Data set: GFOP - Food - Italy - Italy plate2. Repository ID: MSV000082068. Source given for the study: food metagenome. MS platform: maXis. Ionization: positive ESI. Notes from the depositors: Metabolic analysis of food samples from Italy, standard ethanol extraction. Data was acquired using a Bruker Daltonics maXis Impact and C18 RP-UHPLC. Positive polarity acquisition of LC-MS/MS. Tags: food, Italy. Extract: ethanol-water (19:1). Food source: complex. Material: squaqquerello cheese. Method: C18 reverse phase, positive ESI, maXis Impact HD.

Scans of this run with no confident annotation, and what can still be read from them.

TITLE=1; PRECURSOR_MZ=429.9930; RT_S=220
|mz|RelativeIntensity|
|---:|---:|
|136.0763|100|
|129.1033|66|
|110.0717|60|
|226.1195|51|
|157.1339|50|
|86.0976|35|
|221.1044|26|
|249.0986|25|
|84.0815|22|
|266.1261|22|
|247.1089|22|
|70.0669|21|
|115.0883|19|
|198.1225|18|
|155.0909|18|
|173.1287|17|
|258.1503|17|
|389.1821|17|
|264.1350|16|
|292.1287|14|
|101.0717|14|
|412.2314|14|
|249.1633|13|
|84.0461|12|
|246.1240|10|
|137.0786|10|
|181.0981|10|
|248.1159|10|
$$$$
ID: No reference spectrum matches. No formula scored well. Fragments with one fitting formula: 136.0763 C8H10NO+, 101.0717 C4H9N2O+, 84.0815 C5H10N+.

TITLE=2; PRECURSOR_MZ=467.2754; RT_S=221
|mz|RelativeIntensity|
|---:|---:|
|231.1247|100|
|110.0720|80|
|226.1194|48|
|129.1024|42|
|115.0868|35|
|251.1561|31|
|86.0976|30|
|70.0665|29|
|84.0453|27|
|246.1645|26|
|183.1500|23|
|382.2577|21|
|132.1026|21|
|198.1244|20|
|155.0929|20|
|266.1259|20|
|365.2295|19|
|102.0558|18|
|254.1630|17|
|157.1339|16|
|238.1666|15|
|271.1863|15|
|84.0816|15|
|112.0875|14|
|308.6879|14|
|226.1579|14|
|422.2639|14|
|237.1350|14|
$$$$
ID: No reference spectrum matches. No formula scored well. Fragments with one fitting formula: 155.0929 C6H11N4O+, 132.1026 C6H14NO2+, 115.0868 C5H11N2O+, 102.0558 C4H8NO2+, 84.0816 C5H10N+, 84.0453 C4H6NO+.

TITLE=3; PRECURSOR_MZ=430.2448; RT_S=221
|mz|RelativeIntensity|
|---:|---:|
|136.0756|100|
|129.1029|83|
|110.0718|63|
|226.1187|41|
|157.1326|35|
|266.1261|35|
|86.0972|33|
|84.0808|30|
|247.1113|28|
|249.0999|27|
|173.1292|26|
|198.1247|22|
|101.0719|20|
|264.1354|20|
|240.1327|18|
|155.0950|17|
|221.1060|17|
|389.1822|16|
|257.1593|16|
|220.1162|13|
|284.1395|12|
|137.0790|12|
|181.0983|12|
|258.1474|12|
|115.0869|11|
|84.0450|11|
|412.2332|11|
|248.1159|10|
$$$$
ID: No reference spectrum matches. Candidate ion formulas, none certain: C22H32N5O4+ (score 0.09, explains 84%). Losses from the precursor: H2O to 412.2332. Fragments with one fitting formula: 115.0869 C5H11N2O+, 101.0719 C4H9N2O+, 86.0972 C5H12N+, 84.0808 C5H10N+, 84.0450 C4H6NO+.

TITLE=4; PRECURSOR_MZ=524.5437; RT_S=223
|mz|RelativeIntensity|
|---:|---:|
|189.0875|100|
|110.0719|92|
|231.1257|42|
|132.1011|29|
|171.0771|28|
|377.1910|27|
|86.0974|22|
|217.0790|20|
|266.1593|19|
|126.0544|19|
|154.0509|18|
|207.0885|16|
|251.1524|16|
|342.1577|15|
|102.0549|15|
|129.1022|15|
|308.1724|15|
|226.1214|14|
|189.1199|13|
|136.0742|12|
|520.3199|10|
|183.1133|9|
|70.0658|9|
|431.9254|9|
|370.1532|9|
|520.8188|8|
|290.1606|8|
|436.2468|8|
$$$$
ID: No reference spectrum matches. No formula scored well. Fragments with one fitting formula: 171.0771 C7H11N2O3+, 154.0509 C7H8NO3+, 102.0549 C4H8NO2+, 86.0974 C5H12N+, 70.0658 C4H8N+.

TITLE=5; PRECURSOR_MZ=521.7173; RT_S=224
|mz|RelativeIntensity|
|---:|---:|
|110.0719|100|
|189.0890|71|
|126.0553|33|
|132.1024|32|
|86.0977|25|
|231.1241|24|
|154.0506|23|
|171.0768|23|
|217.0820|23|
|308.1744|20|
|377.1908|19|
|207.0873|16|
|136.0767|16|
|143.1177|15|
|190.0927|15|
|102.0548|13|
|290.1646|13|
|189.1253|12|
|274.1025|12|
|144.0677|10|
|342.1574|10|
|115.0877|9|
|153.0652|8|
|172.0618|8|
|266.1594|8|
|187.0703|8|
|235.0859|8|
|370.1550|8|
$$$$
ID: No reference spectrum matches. No formula scored well. Fragments with one fitting formula: 171.0768 C7H11N2O3+, 154.0506 C7H8NO3+, 136.0767 C8H10NO+, 132.1024 C6H14NO2+, 126.0553 C6H8NO2+, 115.0877 C5H11N2O+, 102.0548 C4H8NO2+.

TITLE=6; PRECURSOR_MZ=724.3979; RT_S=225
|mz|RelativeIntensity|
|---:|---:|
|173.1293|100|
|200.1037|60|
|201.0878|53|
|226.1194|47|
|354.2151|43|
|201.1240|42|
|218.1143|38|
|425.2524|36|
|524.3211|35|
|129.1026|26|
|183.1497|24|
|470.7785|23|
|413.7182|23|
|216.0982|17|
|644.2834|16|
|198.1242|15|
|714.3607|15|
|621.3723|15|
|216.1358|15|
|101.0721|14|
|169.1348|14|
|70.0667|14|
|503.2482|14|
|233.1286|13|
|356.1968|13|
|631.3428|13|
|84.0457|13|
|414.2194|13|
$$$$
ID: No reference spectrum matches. No formula scored well. Fragments with one fitting formula: 169.1348 C9H17N2O+.

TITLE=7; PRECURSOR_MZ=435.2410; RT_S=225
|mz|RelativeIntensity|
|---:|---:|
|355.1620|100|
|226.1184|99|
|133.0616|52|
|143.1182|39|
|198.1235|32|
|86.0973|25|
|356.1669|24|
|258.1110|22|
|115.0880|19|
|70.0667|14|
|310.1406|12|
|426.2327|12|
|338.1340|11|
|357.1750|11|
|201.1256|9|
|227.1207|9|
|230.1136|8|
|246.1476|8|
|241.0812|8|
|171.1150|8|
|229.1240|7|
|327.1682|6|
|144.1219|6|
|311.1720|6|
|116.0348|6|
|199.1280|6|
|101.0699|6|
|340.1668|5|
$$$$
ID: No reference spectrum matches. No formula scored well. Fragments with one fitting formula: 116.0348 C4H6NO3+, 86.0973 C5H12N+.

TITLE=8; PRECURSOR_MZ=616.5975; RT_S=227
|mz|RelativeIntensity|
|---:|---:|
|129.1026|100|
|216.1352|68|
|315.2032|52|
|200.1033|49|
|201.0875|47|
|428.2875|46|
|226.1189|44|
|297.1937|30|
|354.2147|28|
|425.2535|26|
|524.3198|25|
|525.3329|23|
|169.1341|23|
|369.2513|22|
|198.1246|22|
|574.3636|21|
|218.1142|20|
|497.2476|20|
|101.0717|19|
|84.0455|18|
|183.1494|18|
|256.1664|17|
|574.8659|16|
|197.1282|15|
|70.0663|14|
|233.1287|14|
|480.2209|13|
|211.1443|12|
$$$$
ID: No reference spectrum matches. No formula scored well. Fragments with one fitting formula: 169.1341 C9H17N2O+, 101.0717 C4H9N2O+, 84.0455 C4H6NO+.

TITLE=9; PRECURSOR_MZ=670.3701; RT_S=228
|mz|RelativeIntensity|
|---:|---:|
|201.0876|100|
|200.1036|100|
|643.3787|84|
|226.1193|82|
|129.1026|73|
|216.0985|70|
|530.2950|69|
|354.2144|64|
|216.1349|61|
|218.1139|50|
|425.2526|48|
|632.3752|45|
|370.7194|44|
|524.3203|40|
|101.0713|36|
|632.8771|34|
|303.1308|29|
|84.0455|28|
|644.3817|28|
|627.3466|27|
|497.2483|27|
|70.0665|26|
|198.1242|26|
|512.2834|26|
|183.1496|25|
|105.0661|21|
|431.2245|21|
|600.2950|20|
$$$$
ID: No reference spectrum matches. No formula scored well. Fragments with one fitting formula: 105.0661 C3H9N2O2+, 101.0713 C4H9N2O+, 84.0455 C4H6NO+.

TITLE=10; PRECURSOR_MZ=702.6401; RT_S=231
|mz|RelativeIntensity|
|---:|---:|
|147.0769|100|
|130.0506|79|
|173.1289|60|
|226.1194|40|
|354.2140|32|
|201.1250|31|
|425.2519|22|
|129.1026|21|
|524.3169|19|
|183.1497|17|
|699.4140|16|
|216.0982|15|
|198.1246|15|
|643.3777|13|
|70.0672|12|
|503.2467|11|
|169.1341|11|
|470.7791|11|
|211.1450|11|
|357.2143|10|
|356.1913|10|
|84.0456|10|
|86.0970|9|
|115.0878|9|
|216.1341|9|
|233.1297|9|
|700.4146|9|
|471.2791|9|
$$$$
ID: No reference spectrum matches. No formula scored well. Fragments with one fitting formula: 169.1341 C9H17N2O+, 147.0769 C5H11N2O3+, 130.0506 C5H8NO3+, 86.0970 C5H12N+.

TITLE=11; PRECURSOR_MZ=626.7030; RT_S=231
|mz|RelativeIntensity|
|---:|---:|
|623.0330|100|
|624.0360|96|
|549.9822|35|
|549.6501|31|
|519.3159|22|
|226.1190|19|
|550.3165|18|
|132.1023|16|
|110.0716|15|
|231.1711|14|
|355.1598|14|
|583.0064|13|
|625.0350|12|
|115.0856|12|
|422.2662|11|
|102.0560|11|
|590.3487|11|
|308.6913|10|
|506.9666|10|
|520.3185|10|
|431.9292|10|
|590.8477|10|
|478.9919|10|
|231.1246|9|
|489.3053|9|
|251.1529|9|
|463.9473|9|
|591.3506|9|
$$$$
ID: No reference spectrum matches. No formula scored well. Fragments with one fitting formula: 132.1023 C6H14NO2+, 102.0560 C4H8NO2+.

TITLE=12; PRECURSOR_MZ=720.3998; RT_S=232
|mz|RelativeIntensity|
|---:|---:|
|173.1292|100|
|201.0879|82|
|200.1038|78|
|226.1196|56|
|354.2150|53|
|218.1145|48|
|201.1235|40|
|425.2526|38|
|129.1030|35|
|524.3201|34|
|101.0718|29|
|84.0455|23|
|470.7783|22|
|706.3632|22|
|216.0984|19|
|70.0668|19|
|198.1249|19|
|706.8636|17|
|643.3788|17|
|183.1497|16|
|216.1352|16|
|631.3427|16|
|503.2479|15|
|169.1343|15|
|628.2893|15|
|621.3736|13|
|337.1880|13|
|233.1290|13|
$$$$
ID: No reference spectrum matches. No formula scored well. Fragments with one fitting formula: 169.1343 C9H17N2O+, 101.0718 C4H9N2O+, 84.0455 C4H6NO+.

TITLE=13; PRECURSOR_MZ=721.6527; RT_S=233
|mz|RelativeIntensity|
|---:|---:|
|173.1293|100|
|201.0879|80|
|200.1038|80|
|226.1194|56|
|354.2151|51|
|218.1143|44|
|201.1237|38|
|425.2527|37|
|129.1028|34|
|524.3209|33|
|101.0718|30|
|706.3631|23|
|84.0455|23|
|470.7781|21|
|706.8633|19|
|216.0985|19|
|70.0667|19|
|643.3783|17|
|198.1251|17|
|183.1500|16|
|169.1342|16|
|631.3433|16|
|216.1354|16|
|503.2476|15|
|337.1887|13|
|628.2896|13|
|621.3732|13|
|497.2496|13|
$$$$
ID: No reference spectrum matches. No formula scored well. Fragments with one fitting formula: 169.1342 C9H17N2O+, 101.0718 C4H9N2O+.

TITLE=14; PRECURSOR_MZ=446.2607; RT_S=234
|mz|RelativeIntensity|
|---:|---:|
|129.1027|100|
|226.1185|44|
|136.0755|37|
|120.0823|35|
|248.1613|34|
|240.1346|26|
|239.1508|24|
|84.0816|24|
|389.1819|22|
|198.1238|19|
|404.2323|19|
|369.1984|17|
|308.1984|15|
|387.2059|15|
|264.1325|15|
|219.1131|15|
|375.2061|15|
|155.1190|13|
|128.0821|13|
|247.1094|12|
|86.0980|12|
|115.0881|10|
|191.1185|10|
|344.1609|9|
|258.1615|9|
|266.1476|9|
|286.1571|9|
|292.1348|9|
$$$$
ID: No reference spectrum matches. No formula scored well. Fragments with one fitting formula: 155.1190 C8H15N2O+, 128.0821 C5H10N3O+, 84.0816 C5H10N+.

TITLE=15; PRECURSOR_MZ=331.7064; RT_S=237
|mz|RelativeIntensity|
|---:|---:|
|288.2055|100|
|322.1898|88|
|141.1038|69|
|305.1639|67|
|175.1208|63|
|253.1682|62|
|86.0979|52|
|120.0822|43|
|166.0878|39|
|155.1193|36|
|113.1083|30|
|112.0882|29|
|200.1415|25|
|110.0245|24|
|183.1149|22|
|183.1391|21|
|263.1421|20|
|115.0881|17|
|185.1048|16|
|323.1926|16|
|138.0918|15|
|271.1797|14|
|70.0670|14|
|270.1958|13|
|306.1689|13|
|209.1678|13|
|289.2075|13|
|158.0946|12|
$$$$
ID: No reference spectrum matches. No formula scored well. Fragments with one fitting formula: 113.1083 C6H13N2+, 110.0245 C5H4NO2+.

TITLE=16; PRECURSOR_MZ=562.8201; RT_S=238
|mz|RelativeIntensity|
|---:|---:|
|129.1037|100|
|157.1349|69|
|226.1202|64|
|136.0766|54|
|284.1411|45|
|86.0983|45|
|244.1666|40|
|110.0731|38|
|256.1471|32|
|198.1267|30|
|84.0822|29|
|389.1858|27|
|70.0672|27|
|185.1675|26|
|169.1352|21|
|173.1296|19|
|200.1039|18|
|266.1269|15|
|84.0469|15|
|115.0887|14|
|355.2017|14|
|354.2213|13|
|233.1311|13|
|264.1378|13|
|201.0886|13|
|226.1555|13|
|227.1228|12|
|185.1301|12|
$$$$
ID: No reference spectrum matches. No formula scored well. Fragments with one fitting formula: 136.0766 C8H10NO+.

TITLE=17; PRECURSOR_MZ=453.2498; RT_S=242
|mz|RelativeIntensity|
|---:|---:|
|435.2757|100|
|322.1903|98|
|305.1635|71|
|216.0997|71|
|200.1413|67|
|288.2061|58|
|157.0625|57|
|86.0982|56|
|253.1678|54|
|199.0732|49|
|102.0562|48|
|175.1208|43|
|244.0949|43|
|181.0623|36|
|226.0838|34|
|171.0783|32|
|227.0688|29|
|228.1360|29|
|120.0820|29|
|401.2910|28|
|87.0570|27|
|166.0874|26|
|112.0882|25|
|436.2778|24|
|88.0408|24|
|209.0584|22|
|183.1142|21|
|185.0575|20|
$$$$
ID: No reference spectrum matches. No formula scored well. Fragments with one fitting formula: 166.0874 C9H12NO2+.

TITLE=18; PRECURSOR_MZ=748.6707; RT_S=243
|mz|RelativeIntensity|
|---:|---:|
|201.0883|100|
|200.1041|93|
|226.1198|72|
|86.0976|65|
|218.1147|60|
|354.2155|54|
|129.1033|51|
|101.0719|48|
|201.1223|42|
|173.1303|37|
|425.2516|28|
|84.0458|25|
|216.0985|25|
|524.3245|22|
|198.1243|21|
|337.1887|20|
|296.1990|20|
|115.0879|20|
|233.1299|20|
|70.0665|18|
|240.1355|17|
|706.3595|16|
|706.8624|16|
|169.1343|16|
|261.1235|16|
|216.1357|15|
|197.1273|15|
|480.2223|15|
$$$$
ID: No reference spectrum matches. No formula scored well. Fragments with one fitting formula: 169.1343 C9H17N2O+, 101.0719 C4H9N2O+.

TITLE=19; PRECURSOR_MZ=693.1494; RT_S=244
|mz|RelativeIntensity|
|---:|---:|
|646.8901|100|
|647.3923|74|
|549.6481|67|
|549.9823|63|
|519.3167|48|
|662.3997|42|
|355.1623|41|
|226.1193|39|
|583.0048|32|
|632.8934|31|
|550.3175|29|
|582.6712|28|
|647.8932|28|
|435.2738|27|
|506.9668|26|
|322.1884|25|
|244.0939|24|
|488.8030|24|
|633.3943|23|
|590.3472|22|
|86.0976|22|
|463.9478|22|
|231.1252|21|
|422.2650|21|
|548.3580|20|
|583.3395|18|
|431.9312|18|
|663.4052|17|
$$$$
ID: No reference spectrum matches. No formula scored well.
